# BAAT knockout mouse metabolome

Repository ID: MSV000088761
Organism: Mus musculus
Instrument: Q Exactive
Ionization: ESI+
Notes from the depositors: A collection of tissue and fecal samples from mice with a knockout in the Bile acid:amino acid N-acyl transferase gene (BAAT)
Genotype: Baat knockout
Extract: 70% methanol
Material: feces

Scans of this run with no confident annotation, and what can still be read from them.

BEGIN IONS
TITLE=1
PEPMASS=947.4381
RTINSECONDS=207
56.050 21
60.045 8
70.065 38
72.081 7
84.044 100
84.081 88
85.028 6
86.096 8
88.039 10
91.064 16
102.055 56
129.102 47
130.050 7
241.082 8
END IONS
Low-mass fragments fit 130.050 C5H8NO3+, 102.055 C4H8NO2+, 88.039 C3H6NO2+, 86.096 C5H12N+, 85.028 C4H5O2+, 84.081 C5H10N+, 84.044 C4H6NO+, 72.081 C4H10N+, 70.065 C4H8N+, 60.045 C2H6NO+, 56.050 C3H6N+. Possible markers: 84.081 (lysine or pipecolate immonium), 84.044 (glutamate or glutamine fragment), 70.065 (proline immonium).

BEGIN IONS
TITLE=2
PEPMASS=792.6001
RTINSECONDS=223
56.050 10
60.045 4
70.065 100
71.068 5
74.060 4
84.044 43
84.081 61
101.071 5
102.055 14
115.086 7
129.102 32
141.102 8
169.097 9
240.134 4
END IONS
Low-mass fragments fit 169.097 C8H13N2O2+, 141.102 C7H13N2O+, 115.086 C5H11N2O+, 102.055 C4H8NO2+, 101.071 C4H9N2O+, 84.081 C5H10N+, 84.044 C4H6NO+, 70.065 C4H8N+, 56.050 C3H6N+. Possible markers: 84.081 (lysine or pipecolate immonium), 84.044 (glutamate or glutamine fragment), 70.065 (proline immonium).

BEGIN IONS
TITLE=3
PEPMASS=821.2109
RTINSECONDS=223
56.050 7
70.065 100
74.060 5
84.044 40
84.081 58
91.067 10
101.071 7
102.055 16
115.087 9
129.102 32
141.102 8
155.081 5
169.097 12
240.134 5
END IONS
Low-mass fragments fit 169.097 C8H13N2O2+, 141.102 C7H13N2O+, 115.087 C5H11N2O+, 102.055 C4H8NO2+, 101.071 C4H9N2O+, 84.081 C5H10N+, 84.044 C4H6NO+, 70.065 C4H8N+, 56.050 C3H6N+. Possible markers: 84.081 (lysine or pipecolate immonium), 84.044 (glutamate or glutamine fragment), 70.065 (proline immonium).

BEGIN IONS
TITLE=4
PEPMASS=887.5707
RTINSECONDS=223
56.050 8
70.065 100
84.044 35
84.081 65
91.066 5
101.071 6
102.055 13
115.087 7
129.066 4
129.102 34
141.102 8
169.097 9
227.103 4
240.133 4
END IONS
Low-mass fragments fit 169.097 C8H13N2O2+, 141.102 C7H13N2O+, 115.087 C5H11N2O+, 102.055 C4H8NO2+, 101.071 C4H9N2O+, 84.081 C5H10N+, 84.044 C4H6NO+, 70.065 C4H8N+, 56.050 C3H6N+. Possible markers: 84.081 (lysine or pipecolate immonium), 84.044 (glutamate or glutamine fragment), 70.065 (proline immonium).

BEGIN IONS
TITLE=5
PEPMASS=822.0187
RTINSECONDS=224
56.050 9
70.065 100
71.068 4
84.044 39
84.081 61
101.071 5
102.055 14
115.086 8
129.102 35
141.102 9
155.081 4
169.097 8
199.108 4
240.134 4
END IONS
Low-mass fragments fit 169.097 C8H13N2O2+, 141.102 C7H13N2O+, 115.086 C5H11N2O+, 102.055 C4H8NO2+, 101.071 C4H9N2O+, 84.081 C5H10N+, 84.044 C4H6NO+, 70.065 C4H8N+, 56.050 C3H6N+. Possible markers: 84.081 (lysine or pipecolate immonium), 84.044 (glutamate or glutamine fragment), 70.065 (proline immonium).

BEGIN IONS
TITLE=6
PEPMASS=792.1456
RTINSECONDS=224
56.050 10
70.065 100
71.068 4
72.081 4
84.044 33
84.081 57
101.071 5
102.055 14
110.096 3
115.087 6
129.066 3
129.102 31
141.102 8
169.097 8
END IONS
Low-mass fragments fit 169.097 C8H13N2O2+, 141.102 C7H13N2O+, 115.087 C5H11N2O+, 102.055 C4H8NO2+, 101.071 C4H9N2O+, 84.081 C5H10N+, 84.044 C4H6NO+, 70.065 C4H8N+, 56.050 C3H6N+. Possible markers: 84.081 (lysine or pipecolate immonium), 84.044 (glutamate or glutamine fragment), 70.065 (proline immonium).

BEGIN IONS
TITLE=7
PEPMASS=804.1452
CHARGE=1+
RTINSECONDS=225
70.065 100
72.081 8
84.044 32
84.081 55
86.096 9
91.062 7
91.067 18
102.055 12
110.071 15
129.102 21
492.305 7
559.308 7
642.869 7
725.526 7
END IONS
Low-mass fragments fit 110.071 C5H8N3+, 102.055 C4H8NO2+, 86.096 C5H12N+, 84.081 C5H10N+, 84.044 C4H6NO+, 72.081 C4H10N+, 70.065 C4H8N+. Possible markers: 84.081 (lysine or pipecolate immonium), 84.044 (glutamate or glutamine fragment), 70.065 (proline immonium).

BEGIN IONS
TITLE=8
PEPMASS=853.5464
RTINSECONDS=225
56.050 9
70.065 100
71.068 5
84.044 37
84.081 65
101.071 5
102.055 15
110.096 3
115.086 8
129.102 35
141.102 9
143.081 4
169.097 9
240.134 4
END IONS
Low-mass fragments fit 169.097 C8H13N2O2+, 141.102 C7H13N2O+, 115.086 C5H11N2O+, 102.055 C4H8NO2+, 84.081 C5H10N+, 84.044 C4H6NO+, 70.065 C4H8N+, 56.050 C3H6N+. Possible markers: 84.081 (lysine or pipecolate immonium), 84.044 (glutamate or glutamine fragment), 70.065 (proline immonium).

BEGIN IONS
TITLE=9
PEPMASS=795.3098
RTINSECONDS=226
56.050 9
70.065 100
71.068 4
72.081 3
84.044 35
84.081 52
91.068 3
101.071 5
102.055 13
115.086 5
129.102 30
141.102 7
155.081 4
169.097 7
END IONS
Low-mass fragments fit 169.097 C8H13N2O2+, 141.102 C7H13N2O+, 115.086 C5H11N2O+, 102.055 C4H8NO2+, 84.081 C5H10N+, 84.044 C4H6NO+, 70.065 C4H8N+, 56.050 C3H6N+. Possible markers: 84.081 (lysine or pipecolate immonium), 84.044 (glutamate or glutamine fragment), 70.065 (proline immonium).

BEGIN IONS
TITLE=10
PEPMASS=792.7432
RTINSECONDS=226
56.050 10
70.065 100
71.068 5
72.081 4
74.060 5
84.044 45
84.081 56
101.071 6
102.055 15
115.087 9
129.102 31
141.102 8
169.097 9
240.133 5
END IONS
Low-mass fragments fit 169.097 C8H13N2O2+, 141.102 C7H13N2O+, 115.087 C5H11N2O+, 102.055 C4H8NO2+, 101.071 C4H9N2O+, 84.081 C5H10N+, 84.044 C4H6NO+, 70.065 C4H8N+, 56.050 C3H6N+. Possible markers: 84.081 (lysine or pipecolate immonium), 84.044 (glutamate or glutamine fragment), 70.065 (proline immonium).

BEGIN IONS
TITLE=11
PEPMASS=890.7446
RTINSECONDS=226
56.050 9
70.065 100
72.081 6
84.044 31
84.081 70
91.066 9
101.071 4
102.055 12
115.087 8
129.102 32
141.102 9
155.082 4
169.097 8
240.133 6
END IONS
Low-mass fragments fit 169.097 C8H13N2O2+, 141.102 C7H13N2O+, 115.087 C5H11N2O+, 102.055 C4H8NO2+, 84.081 C5H10N+, 84.044 C4H6NO+, 72.081 C4H10N+, 70.065 C4H8N+, 56.050 C3H6N+. Possible markers: 84.081 (lysine or pipecolate immonium), 84.044 (glutamate or glutamine fragment), 70.065 (proline immonium).

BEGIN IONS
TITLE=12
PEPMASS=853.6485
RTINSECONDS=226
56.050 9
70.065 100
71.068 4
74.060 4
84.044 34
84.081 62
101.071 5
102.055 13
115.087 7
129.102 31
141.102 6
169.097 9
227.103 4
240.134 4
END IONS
Low-mass fragments fit 169.097 C8H13N2O2+, 141.102 C7H13N2O+, 115.087 C5H11N2O+, 102.055 C4H8NO2+, 101.071 C4H9N2O+, 84.081 C5H10N+, 84.044 C4H6NO+, 70.065 C4H8N+, 56.050 C3H6N+. Possible markers: 84.081 (lysine or pipecolate immonium), 84.044 (glutamate or glutamine fragment), 70.065 (proline immonium).

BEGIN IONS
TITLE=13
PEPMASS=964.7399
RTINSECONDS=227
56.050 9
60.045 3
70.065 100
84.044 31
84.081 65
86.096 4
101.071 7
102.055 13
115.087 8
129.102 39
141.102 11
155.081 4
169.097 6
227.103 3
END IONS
Low-mass fragments fit 169.097 C8H13N2O2+, 141.102 C7H13N2O+, 115.087 C5H11N2O+, 102.055 C4H8NO2+, 101.071 C4H9N2O+, 84.081 C5H10N+, 84.044 C4H6NO+, 70.065 C4H8N+, 56.050 C3H6N+. Possible markers: 84.081 (lysine or pipecolate immonium), 84.044 (glutamate or glutamine fragment), 70.065 (proline immonium).

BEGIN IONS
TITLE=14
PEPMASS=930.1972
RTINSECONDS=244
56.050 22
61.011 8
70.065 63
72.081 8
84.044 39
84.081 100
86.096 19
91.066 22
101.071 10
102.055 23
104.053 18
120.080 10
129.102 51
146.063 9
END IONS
Low-mass fragments fit 102.055 C4H8NO2+, 101.071 C4H9N2O+, 86.096 C5H12N+, 84.081 C5H10N+, 84.044 C4H6NO+, 72.081 C4H10N+, 70.065 C4H8N+, 56.050 C3H6N+. Possible markers: 86.096 (leucine or isoleucine immonium), 84.081 (lysine or pipecolate immonium), 84.044 (glutamate or glutamine fragment).

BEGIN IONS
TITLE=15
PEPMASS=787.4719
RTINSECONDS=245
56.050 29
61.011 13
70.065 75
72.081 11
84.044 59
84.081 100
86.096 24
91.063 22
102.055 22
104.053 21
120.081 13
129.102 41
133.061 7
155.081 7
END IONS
Low-mass fragments fit 155.081 C7H11N2O2+, 102.055 C4H8NO2+, 86.096 C5H12N+, 84.081 C5H10N+, 84.044 C4H6NO+, 72.081 C4H10N+, 70.065 C4H8N+, 56.050 C3H6N+. Possible markers: 84.081 (lysine or pipecolate immonium), 84.044 (glutamate or glutamine fragment), 70.065 (proline immonium).

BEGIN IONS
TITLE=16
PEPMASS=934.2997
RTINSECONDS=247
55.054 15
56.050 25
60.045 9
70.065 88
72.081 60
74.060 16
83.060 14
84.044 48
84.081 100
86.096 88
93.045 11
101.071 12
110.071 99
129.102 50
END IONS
Low-mass fragments fit 110.071 C5H8N3+, 101.071 C4H9N2O+, 93.045 C5H5N2+, 86.096 C5H12N+, 84.081 C5H10N+, 84.044 C4H6NO+, 83.060 C4H7N2+, 74.060 C3H8NO+, 72.081 C4H10N+, 70.065 C4H8N+, 60.045 C2H6NO+, 56.050 C3H6N+, 55.054 C4H7+. Possible markers: 110.071 (histidine immonium), 86.096 (leucine or isoleucine immonium), 84.081 (lysine or pipecolate immonium).

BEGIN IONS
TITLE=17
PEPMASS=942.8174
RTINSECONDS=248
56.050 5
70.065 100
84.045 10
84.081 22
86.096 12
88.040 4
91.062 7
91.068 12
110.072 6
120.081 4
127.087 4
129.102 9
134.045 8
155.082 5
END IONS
Low-mass fragments fit 110.072 C5H8N3+, 86.096 C5H12N+, 84.081 C5H10N+, 84.045 C4H6NO+, 70.065 C4H8N+, 56.050 C3H6N+. Possible markers: 84.081 (lysine or pipecolate immonium), 70.065 (proline immonium).

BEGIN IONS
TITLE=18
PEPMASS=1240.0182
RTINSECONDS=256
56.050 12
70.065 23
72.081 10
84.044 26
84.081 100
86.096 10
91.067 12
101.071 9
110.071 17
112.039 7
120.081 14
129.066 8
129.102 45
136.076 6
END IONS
Low-mass fragments fit 129.066 C5H9N2O2+, 112.039 C5H6NO2+, 110.071 C5H8N3+, 101.071 C4H9N2O+, 86.096 C5H12N+, 84.081 C5H10N+, 84.044 C4H6NO+, 72.081 C4H10N+, 70.065 C4H8N+, 56.050 C3H6N+. Possible markers: 110.071 (histidine immonium), 84.081 (lysine or pipecolate immonium), 84.044 (glutamate or glutamine fragment).

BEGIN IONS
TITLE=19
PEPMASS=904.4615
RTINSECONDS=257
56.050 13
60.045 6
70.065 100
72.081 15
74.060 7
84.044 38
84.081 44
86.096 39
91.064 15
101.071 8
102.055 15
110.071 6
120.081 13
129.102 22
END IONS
Low-mass fragments fit 110.071 C5H8N3+, 102.055 C4H8NO2+, 101.071 C4H9N2O+, 86.096 C5H12N+, 84.081 C5H10N+, 84.044 C4H6NO+, 74.060 C3H8NO+, 72.081 C4H10N+, 70.065 C4H8N+, 60.045 C2H6NO+, 56.050 C3H6N+. Possible markers: 86.096 (leucine or isoleucine immonium), 84.081 (lysine or pipecolate immonium), 84.044 (glutamate or glutamine fragment).

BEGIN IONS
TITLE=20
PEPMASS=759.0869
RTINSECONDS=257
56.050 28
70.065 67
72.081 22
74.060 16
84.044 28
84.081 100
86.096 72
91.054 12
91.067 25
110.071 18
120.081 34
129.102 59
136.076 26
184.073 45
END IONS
Low-mass fragments fit 110.071 C5H8N3+, 91.054 C7H7+, 86.096 C5H12N+, 84.081 C5H10N+, 84.044 C4H6NO+, 74.060 C3H8NO+, 72.081 C4H10N+, 70.065 C4H8N+, 56.050 C3H6N+. Possible markers: 110.071 (histidine immonium), 84.081 (lysine or pipecolate immonium), 84.044 (glutamate or glutamine fragment).

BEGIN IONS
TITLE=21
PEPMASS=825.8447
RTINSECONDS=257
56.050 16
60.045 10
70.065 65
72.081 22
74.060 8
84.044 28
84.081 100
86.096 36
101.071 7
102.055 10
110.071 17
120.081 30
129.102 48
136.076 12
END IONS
Low-mass fragments fit 110.071 C5H8N3+, 102.055 C4H8NO2+, 101.071 C4H9N2O+, 86.096 C5H12N+, 84.081 C5H10N+, 84.044 C4H6NO+, 74.060 C3H8NO+, 72.081 C4H10N+, 70.065 C4H8N+, 60.045 C2H6NO+, 56.050 C3H6N+. Possible markers: 110.071 (histidine immonium), 86.096 (leucine or isoleucine immonium), 84.081 (lysine or pipecolate immonium).

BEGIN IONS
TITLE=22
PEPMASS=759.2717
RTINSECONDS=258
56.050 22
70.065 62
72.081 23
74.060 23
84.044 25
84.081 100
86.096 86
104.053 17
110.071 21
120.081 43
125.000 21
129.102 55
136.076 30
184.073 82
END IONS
Low-mass fragments fit 110.071 C5H8N3+, 86.096 C5H12N+, 84.081 C5H10N+, 84.044 C4H6NO+, 74.060 C3H8NO+, 72.081 C4H10N+, 70.065 C4H8N+, 56.050 C3H6N+. Possible markers: 110.071 (histidine immonium), 84.081 (lysine or pipecolate immonium), 84.044 (glutamate or glutamine fragment).

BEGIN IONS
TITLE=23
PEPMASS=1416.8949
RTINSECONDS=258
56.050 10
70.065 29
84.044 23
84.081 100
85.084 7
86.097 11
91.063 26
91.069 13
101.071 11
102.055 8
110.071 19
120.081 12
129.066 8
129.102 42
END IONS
Low-mass fragments fit 129.066 C5H9N2O2+, 110.071 C5H8N3+, 102.055 C4H8NO2+, 101.071 C4H9N2O+, 86.097 C5H12N+, 84.081 C5H10N+, 84.044 C4H6NO+, 70.065 C4H8N+, 56.050 C3H6N+. Possible markers: 110.071 (histidine immonium), 84.081 (lysine or pipecolate immonium), 84.044 (glutamate or glutamine fragment).

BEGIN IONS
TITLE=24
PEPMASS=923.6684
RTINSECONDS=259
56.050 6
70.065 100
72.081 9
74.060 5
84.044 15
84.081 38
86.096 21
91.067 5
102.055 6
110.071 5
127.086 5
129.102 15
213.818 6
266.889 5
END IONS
Low-mass fragments fit 127.086 C6H11N2O+, 110.071 C5H8N3+, 102.055 C4H8NO2+, 86.096 C5H12N+, 84.081 C5H10N+, 84.044 C4H6NO+, 74.060 C3H8NO+, 72.081 C4H10N+, 70.065 C4H8N+, 56.050 C3H6N+. Possible markers: 86.096 (leucine or isoleucine immonium), 84.081 (lysine or pipecolate immonium), 84.044 (glutamate or glutamine fragment).

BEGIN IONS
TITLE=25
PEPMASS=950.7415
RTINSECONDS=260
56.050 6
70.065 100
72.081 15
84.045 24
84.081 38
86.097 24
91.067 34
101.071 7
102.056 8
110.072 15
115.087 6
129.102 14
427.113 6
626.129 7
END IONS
Low-mass fragments fit 101.071 C4H9N2O+, 86.097 C5H12N+, 84.081 C5H10N+, 84.045 C4H6NO+, 72.081 C4H10N+, 70.065 C4H8N+, 56.050 C3H6N+. Possible markers: 86.097 (leucine or isoleucine immonium), 84.081 (lysine or pipecolate immonium), 84.045 (glutamate or glutamine fragment).

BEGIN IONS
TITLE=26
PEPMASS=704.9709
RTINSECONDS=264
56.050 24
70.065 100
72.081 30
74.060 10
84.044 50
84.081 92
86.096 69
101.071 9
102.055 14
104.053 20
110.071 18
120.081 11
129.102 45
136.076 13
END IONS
Low-mass fragments fit 110.071 C5H8N3+, 102.055 C4H8NO2+, 101.071 C4H9N2O+, 86.096 C5H12N+, 84.081 C5H10N+, 84.044 C4H6NO+, 74.060 C3H8NO+, 72.081 C4H10N+, 70.065 C4H8N+, 56.050 C3H6N+. Possible markers: 110.071 (histidine immonium), 86.096 (leucine or isoleucine immonium), 84.081 (lysine or pipecolate immonium).

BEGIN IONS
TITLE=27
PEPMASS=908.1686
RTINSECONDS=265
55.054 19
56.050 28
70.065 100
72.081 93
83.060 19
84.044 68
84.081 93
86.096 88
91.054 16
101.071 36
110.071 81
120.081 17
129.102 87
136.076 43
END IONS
Low-mass fragments fit 110.071 C5H8N3+, 101.071 C4H9N2O+, 91.054 C7H7+, 86.096 C5H12N+, 84.081 C5H10N+, 84.044 C4H6NO+, 83.060 C4H7N2+, 72.081 C4H10N+, 70.065 C4H8N+, 56.050 C3H6N+, 55.054 C4H7+. Possible markers: 110.071 (histidine immonium), 91.054 (benzyl or tropylium), 86.096 (leucine or isoleucine immonium).

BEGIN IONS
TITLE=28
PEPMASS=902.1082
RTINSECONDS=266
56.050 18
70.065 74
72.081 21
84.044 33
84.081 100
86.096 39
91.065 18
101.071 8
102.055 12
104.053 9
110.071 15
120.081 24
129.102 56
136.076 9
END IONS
Low-mass fragments fit 110.071 C5H8N3+, 102.055 C4H8NO2+, 101.071 C4H9N2O+, 86.096 C5H12N+, 84.081 C5H10N+, 84.044 C4H6NO+, 72.081 C4H10N+, 70.065 C4H8N+, 56.050 C3H6N+. Possible markers: 110.071 (histidine immonium), 86.096 (leucine or isoleucine immonium), 84.081 (lysine or pipecolate immonium).

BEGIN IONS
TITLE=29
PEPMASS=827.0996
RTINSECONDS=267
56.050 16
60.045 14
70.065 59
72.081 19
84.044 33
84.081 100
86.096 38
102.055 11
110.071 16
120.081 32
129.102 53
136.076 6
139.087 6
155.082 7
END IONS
Low-mass fragments fit 155.082 C7H11N2O2+, 139.087 C7H11N2O+, 110.071 C5H8N3+, 102.055 C4H8NO2+, 86.096 C5H12N+, 84.081 C5H10N+, 84.044 C4H6NO+, 72.081 C4H10N+, 70.065 C4H8N+, 60.045 C2H6NO+, 56.050 C3H6N+. Possible markers: 110.071 (histidine immonium), 86.096 (leucine or isoleucine immonium), 84.081 (lysine or pipecolate immonium).
